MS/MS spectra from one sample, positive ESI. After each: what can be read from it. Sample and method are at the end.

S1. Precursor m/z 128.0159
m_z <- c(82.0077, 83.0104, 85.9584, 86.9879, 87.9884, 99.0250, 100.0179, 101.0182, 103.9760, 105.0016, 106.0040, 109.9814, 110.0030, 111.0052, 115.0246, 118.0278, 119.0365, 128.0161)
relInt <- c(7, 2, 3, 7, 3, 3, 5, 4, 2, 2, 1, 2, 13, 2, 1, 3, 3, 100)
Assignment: The ion is C5H6NOS+. This scan alone may not settle the call. It comes off at 12 s.

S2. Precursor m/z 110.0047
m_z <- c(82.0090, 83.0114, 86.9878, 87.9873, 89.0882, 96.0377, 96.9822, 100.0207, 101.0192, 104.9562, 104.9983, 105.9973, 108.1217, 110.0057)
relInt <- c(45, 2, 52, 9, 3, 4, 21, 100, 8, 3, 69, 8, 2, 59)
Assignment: Tentative composition C5H4NS+. Another ion of the same compound would help confirm this. Much of the strong signal is not assigned to this ion. It comes off at 12 s.

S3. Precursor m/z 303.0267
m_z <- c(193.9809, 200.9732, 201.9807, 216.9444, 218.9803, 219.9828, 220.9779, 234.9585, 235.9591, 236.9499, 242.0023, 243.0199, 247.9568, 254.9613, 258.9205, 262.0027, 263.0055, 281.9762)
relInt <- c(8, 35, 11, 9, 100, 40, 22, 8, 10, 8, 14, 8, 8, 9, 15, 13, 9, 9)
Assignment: Tentative formulas, best first: C10H11N2O7S+ 0.19. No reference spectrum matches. It comes off at 12 s.

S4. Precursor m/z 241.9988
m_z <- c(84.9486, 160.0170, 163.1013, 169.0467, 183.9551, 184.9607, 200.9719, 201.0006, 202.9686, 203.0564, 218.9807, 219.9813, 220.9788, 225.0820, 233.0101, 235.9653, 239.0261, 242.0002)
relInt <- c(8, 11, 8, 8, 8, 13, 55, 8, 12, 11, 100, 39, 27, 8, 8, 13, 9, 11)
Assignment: Likely inorganic or metal-containing ion. This scan alone may not settle the call. Confidence 0.77. It comes off at 13 s.

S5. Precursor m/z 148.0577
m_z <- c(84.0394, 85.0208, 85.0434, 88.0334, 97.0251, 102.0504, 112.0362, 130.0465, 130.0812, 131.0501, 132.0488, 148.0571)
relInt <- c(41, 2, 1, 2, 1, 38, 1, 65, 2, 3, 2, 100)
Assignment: The ion is C3H11NNaO4+. Another ion of the same compound would help confirm this. It comes off at 15 s.

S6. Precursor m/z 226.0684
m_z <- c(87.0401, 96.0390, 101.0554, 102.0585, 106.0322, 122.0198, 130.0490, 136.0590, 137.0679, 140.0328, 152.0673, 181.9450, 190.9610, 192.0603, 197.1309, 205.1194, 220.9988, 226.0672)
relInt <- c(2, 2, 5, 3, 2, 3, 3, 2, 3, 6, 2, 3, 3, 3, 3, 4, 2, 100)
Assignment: The ion is C8H13NNaO5+. Another ion of the same compound would help confirm this. It comes off at 19 s.

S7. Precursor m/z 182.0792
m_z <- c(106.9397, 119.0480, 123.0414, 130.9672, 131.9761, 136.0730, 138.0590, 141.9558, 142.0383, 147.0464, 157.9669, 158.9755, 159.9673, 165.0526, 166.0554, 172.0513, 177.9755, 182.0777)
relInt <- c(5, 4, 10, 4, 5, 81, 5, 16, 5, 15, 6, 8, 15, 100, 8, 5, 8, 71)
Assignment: Precursor loses NH3 to 165.0526, CH2O2 to 136.0730. Formula: undetermined. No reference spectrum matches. It comes off at 21 s.

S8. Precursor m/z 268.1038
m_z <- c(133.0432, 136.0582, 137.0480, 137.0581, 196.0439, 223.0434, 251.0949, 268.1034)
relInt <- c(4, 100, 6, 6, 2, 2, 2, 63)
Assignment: Likely Adenosine, Nc1ncnc2c1ncn2C1OC(CO)C(O)C1O (C10H13N5O4, [M+H]+). Confidence 0.80. It comes off at 23 s.
Candidates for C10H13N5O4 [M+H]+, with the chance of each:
Adenosine, Nc1ncnc2c1ncn2C1OC(CO)C(O)C1O (0.80)
something else (0.20)

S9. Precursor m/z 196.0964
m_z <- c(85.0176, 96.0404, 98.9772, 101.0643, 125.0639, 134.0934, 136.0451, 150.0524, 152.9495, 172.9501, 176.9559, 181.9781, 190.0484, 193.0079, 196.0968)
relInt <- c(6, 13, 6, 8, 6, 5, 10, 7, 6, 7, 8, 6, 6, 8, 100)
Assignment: Tentative composition C10H14NO3+. This spectrum alone may not be enough to confirm it. It comes off at 24 s.

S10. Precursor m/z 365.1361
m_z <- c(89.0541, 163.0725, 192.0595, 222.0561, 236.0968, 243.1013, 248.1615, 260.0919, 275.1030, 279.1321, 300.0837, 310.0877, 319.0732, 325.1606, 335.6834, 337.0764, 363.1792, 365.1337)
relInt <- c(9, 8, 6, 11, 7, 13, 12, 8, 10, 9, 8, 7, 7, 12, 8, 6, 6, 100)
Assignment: The ion is C20H22NaO5+. Another ion of the same compound would help confirm this. It comes off at 28 s.

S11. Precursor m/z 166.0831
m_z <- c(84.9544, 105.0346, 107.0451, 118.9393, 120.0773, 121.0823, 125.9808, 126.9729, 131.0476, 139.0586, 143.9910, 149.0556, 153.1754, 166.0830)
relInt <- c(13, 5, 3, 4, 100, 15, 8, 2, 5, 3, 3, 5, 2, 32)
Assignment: Precursor loses CH2O2 to 120.0773. Tentative formulas, best first: C4H12N3O4+ 0.11; C7H13NNaO2+ 0.10. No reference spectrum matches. It comes off at 38 s.

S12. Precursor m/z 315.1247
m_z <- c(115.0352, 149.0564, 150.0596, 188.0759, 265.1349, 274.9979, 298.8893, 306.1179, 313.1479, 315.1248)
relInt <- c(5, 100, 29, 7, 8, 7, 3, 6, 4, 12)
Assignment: Tentative composition C18H19O5+. This scan alone may not settle the call. Much of the strong signal is not assigned to this ion. It comes off at 77 s.

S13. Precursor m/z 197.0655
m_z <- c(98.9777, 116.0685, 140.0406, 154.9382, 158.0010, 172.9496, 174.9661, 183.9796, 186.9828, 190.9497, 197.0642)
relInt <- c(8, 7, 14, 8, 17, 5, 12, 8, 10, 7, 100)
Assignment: Tentative composition C7H9N4O3+. This scan alone may not settle the call. It comes off at 84 s.

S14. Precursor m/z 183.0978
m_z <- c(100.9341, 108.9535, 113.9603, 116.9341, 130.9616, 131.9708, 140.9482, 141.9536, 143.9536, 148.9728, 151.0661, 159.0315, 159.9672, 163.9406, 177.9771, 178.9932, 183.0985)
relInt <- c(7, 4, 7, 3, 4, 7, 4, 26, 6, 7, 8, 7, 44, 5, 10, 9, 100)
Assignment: Likely inorganic or metal-containing ion. Confidence 0.80. It comes off at 86 s.

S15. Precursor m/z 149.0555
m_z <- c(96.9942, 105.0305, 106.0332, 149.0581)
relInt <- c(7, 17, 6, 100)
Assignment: Tentative composition C7H10NaO2+. Possibly formed in the source. Confidence 0.70. It comes off at 119 s.
Peak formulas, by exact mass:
105.0305 = C5H6NaO+ (C2H4O lost)
149.0581 = C7H10NaO2+ precursor

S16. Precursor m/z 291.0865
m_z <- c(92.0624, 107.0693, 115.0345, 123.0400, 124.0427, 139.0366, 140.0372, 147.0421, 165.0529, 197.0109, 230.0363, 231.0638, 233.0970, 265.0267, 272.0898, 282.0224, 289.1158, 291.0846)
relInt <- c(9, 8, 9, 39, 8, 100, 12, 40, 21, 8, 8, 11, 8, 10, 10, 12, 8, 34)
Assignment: C15H15O6+; most likely C15H14O6 as [M+H]+. No structure assigned. Much of the strong signal is not assigned to this ion. It comes off at 127 s.

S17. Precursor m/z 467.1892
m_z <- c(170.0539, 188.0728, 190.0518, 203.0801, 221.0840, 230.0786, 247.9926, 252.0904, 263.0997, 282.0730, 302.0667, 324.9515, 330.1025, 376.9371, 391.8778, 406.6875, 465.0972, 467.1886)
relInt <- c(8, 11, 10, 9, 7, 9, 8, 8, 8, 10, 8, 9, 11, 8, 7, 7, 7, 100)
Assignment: Tentative composition C21H32NaO10+. Another ion of the same compound would help confirm this. It comes off at 129 s.

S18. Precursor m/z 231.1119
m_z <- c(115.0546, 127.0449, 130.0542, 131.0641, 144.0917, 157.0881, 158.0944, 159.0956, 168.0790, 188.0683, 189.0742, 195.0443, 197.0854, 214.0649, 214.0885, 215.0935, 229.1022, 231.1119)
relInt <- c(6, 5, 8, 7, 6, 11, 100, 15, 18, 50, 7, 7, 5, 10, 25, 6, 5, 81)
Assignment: Tentatively Tetrahydroharman-3-carboxylic acid, CC1NC(C(=O)O)Cc2c1[nH]c1ccccc21 (C13H14N2O2, [M+H]+). Confidence 0.70. It comes off at 130 s.
Candidates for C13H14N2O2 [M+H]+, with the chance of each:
Tetrahydroharman-3-carboxylic acid, CC1NC(C(=O)O)Cc2c1[nH]c1ccccc21 (0.70)
something else (0.30)
Peak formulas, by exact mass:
115.0546 = C9H7+
158.0944 = C11H12N+ (C2H3NO2 lost)
168.0790 = C12H10N+ (CH5NO2 lost)
188.0683 = C11H10NO2+ (C2H5N lost)
231.1119 = C13H15N2O2+ precursor

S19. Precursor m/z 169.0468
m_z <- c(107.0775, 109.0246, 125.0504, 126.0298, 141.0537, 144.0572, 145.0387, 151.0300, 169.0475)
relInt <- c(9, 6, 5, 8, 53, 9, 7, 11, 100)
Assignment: Tentative composition C6H10NaO4+. This scan alone may not settle the call. It comes off at 131 s.

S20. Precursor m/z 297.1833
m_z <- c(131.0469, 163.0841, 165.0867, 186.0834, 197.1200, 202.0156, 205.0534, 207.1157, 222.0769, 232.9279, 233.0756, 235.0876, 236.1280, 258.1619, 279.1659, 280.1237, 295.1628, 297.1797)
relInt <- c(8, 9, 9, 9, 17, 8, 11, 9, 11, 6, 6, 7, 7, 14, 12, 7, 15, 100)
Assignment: Tentative composition C15H25N2O4+. This scan alone may not settle the call. It comes off at 134 s.

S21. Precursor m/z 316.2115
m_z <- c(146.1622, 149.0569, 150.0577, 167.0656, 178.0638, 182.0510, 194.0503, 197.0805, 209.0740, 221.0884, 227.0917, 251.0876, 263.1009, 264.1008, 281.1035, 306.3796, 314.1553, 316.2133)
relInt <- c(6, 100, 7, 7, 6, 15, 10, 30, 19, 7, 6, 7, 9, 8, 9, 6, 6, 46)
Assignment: Tentative composition C16H30NO5+. This scan alone may not settle the call. Much of the strong signal is not assigned to this ion. It comes off at 137 s.

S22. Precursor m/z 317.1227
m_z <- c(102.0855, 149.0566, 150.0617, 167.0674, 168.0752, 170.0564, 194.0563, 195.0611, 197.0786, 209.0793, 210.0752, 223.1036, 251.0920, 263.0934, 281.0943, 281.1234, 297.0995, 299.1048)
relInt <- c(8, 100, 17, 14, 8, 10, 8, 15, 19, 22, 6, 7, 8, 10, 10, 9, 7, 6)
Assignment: The ion is C14H21O8+. This scan alone may not settle the call. Much of the strong signal is not assigned to this ion. It comes off at 137 s.

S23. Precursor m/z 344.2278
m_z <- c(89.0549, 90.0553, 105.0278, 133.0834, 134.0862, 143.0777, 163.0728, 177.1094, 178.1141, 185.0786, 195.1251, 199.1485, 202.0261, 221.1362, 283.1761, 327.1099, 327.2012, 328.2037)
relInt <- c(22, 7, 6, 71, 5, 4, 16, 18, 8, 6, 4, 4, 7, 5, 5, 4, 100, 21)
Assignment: Tentative composition C14H34NO8+. Another ion of the same compound would help confirm this. Much of the strong signal is not assigned to this ion. It comes off at 138 s.

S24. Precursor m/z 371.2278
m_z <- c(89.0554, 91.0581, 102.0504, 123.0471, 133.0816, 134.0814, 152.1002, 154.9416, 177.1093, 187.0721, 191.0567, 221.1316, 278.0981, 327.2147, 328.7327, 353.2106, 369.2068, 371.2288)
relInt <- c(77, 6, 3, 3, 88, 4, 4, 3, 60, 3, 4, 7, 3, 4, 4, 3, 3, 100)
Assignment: The ion is C16H35O9+. This scan alone may not settle the call. Much of the strong signal is not assigned to this ion. It comes off at 143 s.

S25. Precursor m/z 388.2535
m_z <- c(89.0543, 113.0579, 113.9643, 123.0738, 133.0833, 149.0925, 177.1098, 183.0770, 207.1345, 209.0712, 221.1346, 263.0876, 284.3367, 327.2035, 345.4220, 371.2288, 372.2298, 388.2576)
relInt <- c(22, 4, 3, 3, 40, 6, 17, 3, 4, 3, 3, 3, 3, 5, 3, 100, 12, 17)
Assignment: Tentative composition C16H38NO9+. Another ion of the same compound would help confirm this. Confidence 0.86. It comes off at 143 s.
Peak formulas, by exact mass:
113.0579 = C6H9O2+
177.1098 = C8H17O4+
371.2288 = C16H35O9+ (NH3 lost)

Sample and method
Organism or sample type: Homo sapiens
MS platform: maXis
Study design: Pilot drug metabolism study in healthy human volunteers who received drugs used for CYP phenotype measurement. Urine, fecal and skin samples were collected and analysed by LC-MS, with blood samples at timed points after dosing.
Material: feces
Clinical group: healthy
Study: DrugMetabolism
Accession: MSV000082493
